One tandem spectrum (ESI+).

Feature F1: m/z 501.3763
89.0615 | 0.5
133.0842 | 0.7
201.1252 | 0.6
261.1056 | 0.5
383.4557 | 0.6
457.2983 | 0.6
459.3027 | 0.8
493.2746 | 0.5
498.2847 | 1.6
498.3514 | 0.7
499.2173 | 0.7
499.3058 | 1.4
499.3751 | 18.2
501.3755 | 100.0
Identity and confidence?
Tentative composition C26H54NaO7+. Another ion of the same compound would help confirm this. Elutes at 7.0 min.

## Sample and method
Sample origin: Homo sapiens
Mass spectrometer: maXis
Preparation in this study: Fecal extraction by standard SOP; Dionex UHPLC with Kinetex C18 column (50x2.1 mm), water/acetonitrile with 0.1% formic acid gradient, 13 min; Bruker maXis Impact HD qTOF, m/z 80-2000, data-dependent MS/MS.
This injection: material: feces
Study: Danone fermentation study
Accession: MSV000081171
